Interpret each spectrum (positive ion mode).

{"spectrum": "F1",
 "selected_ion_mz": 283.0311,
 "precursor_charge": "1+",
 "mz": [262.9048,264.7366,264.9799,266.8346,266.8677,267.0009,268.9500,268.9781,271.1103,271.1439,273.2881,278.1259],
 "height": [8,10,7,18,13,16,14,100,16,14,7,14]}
Likely inorganic or metal-containing ion. RT = 4.1 min

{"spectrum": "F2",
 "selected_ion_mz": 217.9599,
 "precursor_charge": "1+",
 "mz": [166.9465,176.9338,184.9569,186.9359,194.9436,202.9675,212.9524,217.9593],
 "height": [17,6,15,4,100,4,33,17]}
Likely inorganic or metal-containing ion. RT = 4.2 min

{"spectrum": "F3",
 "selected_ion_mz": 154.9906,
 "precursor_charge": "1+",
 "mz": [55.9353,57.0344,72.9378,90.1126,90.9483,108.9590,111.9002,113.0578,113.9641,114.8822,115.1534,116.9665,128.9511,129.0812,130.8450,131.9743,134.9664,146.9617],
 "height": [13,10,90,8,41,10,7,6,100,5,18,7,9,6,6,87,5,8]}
Likely inorganic or metal-containing ion. RT = 4.4 min

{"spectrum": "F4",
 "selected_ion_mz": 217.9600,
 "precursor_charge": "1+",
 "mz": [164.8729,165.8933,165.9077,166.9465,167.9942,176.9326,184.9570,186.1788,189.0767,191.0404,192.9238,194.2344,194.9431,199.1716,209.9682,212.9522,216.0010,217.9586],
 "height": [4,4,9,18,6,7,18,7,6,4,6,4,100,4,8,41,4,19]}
Likely inorganic or metal-containing ion. RT = 3.9 min

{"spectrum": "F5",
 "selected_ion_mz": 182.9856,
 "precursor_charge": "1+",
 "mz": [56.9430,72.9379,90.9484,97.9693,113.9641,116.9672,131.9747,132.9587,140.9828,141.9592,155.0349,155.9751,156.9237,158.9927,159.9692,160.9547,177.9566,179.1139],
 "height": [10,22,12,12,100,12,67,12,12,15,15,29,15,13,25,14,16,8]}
Likely inorganic or metal-containing ion. RT = 4.2 min

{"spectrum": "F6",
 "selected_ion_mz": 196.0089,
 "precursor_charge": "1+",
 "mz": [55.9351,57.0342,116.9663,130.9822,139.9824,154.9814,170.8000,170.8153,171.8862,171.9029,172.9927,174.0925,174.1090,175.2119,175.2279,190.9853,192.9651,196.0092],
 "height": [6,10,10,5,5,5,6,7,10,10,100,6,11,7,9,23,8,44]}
Likely inorganic or metal-containing ion. This scan alone may not settle the call. RT = 4.3 min

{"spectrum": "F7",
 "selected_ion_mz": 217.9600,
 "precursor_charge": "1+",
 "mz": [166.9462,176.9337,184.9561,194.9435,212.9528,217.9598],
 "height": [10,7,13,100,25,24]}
Likely inorganic or metal-containing ion. RT = 4.6 min

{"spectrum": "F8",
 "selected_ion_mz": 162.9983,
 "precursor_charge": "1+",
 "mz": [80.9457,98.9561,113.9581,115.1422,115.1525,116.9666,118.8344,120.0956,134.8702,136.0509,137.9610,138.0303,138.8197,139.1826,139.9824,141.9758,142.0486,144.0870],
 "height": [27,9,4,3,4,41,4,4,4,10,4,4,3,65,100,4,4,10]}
Likely inorganic or metal-containing ion. RT = 4.2 min

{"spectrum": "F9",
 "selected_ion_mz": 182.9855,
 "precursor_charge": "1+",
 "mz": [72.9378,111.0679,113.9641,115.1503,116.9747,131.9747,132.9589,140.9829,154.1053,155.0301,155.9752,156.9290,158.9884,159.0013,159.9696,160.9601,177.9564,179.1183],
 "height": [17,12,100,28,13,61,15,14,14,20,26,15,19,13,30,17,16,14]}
Likely inorganic or metal-containing ion. This scan alone may not settle the call. RT = 4.6 min

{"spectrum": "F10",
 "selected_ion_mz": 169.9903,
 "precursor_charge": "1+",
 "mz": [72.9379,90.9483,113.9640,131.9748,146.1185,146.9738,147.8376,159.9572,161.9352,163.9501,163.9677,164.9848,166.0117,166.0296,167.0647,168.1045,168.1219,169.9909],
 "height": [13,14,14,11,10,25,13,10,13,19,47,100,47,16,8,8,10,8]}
Likely inorganic or metal-containing ion. RT = 4.1 min

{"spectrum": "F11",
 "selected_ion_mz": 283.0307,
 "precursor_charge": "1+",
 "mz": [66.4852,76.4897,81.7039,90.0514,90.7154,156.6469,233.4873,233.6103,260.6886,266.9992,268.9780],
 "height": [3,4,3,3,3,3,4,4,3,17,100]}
Likely inorganic or metal-containing ion. RT = 4.4 min

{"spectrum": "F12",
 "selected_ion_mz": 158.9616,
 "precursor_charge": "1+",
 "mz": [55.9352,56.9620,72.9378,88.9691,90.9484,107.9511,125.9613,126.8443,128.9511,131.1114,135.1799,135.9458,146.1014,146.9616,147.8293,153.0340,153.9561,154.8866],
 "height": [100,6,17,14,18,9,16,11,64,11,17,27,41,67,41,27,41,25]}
Likely inorganic or metal-containing ion. RT = 4.1 min

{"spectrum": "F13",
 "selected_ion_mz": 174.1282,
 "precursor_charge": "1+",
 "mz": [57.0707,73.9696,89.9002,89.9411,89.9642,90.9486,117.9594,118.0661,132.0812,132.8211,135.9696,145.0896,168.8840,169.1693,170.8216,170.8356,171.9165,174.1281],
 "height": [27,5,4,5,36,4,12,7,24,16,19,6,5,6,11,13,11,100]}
Best ion formula, uncertain: C12H16N+. This scan alone may not settle the call. RT = 4.3 min

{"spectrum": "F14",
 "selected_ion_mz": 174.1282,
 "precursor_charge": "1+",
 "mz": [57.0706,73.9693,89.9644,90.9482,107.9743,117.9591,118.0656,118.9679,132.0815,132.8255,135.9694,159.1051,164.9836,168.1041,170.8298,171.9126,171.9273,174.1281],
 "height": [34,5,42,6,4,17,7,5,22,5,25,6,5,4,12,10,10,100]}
The ion is C12H16N+. This scan alone may not settle the call. RT = 4.0 min

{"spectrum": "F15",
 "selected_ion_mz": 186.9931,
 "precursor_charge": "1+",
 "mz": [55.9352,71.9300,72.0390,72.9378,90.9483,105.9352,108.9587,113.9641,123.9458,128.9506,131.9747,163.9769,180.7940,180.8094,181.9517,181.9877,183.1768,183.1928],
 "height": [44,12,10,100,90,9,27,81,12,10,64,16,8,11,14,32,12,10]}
Likely inorganic or metal-containing ion. RT = 4.4 min

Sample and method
MS platform: Q Exactive HF
Run type: standard
Dataset: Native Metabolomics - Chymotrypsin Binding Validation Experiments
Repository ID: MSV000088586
